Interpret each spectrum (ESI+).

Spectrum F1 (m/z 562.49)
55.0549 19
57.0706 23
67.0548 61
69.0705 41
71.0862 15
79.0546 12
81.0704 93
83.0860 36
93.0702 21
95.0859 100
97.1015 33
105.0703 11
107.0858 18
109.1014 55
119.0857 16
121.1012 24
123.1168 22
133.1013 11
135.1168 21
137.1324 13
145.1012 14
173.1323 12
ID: Composition C36H65O4+; not identified further. The selected precursor is its M+1 isotope peak. Estimated probability 0.93. tR 7.0 min.

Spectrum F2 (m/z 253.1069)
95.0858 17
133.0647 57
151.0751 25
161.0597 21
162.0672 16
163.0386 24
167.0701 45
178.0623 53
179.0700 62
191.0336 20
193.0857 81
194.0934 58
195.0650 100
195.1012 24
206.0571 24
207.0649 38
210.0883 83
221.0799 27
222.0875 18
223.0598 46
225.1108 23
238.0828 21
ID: Low-mass fragments fit 95.0858 C7H11+. tR 7.0 min.

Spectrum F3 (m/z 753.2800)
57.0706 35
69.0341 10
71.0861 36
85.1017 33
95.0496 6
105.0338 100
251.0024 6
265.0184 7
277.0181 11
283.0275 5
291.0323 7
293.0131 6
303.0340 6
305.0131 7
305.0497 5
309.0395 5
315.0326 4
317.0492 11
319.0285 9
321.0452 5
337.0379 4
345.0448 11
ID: Low-mass fragments fit 95.0496 C6H7O+, 85.1017 C6H13+, 71.0861 C5H11+, 69.0341 C4H5O+, 57.0706 C4H9+. tR 7.0 min.

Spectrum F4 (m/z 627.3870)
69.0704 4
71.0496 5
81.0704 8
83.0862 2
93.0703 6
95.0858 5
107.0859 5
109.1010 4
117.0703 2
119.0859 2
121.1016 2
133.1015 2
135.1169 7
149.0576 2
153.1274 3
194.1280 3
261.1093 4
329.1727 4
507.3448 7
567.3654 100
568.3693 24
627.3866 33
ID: Low-mass fragments fit 135.1169 C10H15+, 107.0859 C8H11+, 95.0858 C7H11+, 93.0703 C7H9+, 81.0704 C6H9+. tR 6.9 min.

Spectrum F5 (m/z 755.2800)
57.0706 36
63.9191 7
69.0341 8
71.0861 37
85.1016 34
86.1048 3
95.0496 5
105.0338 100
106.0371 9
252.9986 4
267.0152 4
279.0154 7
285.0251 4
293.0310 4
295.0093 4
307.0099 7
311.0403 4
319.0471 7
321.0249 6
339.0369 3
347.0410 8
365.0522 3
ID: Low-mass fragments fit 95.0496 C6H7O+, 85.1016 C6H13+, 71.0861 C5H11+, 69.0341 C4H5O+, 57.0706 C4H9+. tR 7.0 min.

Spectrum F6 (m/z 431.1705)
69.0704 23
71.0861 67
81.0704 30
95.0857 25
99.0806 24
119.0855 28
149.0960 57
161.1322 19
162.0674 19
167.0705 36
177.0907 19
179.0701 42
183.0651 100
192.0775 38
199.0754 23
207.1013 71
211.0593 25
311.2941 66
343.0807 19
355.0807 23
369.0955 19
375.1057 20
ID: Low-mass fragments fit 119.0855 C9H11+, 95.0857 C7H11+, 81.0704 C6H9+, 71.0861 C5H11+, 69.0704 C5H9+. tR 7.0 min.

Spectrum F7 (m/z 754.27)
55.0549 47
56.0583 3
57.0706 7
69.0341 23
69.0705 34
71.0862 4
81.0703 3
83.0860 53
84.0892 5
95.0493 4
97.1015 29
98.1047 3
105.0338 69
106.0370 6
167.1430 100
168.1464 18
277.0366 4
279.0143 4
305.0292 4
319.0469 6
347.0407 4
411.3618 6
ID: Low-mass fragments fit 97.1015 C7H13+, 83.0860 C6H11+, 69.0705 C5H9+, 69.0341 C4H5O+, 55.0549 C4H7+. tR 6.9 min.

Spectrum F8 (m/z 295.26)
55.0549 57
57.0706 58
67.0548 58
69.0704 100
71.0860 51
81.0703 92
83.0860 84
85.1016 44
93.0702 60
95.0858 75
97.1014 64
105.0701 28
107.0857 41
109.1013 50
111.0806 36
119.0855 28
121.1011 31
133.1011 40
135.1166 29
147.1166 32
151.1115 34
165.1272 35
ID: Low-mass fragments fit 95.0858 C7H11+, 93.0702 C7H9+, 83.0860 C6H11+, 81.0703 C6H9+, 69.0704 C5H9+. tR 7.0 min.

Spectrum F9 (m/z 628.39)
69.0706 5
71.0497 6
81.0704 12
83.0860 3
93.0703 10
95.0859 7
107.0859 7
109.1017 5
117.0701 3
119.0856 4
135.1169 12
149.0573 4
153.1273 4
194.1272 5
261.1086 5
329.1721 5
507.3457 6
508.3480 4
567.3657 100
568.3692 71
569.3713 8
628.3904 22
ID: Ion C35H56NaO8+, likely [M+Na]+ of C35H56O8; structure open. The selected precursor is its M+1 isotope peak. Estimated probability 0.72. tR 6.9 min.

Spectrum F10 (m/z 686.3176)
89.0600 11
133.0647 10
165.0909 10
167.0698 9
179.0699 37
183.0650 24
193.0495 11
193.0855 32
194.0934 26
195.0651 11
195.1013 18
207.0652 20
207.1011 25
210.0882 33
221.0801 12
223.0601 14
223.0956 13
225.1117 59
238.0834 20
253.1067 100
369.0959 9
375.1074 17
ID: Low-mass fragments fit 89.0600 C4H9O2+. tR 7.0 min.

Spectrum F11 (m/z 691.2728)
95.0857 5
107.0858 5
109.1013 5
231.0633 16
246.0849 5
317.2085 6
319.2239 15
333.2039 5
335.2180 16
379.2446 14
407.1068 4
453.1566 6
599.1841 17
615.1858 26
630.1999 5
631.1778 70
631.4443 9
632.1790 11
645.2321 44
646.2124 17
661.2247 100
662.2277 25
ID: Low-mass fragments fit 109.1013 C8H13+, 95.0857 C7H11+. tR 6.9 min.

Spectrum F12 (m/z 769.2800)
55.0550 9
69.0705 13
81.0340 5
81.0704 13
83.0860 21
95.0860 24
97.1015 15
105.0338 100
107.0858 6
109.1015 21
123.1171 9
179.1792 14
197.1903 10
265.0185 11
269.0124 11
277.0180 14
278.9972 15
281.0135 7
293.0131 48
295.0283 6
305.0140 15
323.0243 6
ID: Low-mass fragments fit 109.1015 C8H13+, 97.1015 C7H13+, 95.0860 C7H11+, 83.0860 C6H11+, 81.0704 C6H9+. tR 6.9 min.

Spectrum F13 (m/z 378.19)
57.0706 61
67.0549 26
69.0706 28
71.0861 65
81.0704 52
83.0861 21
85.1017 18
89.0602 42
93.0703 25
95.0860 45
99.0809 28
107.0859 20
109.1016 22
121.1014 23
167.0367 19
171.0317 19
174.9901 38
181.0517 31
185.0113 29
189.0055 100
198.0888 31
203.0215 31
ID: Low-mass fragments fit 95.0860 C7H11+, 89.0602 C4H9O2+, 81.0704 C6H9+, 71.0861 C5H11+, 57.0706 C4H9+. Commonly read as 89.0602 (polyethylene glycol unit), though other structures fit. tR 6.8 min.

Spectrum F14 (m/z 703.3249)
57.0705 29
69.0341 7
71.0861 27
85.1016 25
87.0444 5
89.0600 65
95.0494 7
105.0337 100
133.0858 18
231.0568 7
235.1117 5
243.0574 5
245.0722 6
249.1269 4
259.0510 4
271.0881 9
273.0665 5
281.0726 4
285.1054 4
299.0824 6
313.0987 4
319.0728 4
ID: Low-mass fragments fit 89.0600 C4H9O2+, 85.1016 C6H13+, 71.0861 C5H11+, 69.0341 C4H5O+, 57.0705 C4H9+. Commonly read as 89.0600 (polyethylene glycol unit), though other structures fit. tR 7.0 min.

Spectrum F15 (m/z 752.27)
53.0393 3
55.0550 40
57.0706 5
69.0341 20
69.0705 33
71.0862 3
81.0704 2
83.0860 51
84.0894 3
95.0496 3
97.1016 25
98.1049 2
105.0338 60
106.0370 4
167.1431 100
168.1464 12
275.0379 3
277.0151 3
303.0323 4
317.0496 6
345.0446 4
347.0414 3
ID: Low-mass fragments fit 97.1016 C7H13+, 83.0860 C6H11+, 69.0705 C5H9+, 69.0341 C4H5O+, 55.0550 C4H7+. tR 6.9 min.

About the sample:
Sample origin: Euphorbiaceae
Instrument: Q-Exactive Plus
Preparation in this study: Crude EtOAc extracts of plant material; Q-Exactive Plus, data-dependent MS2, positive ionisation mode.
Extract: ethyl acetate
Setting: New Caledonia
Method: Q-Exactive Plus, ddMS2, positive mode
Material: plant crude extract
Dataset: New Caledonian Euphorbiaceae part1
Tags: euphorbiaceae, new-caledonia
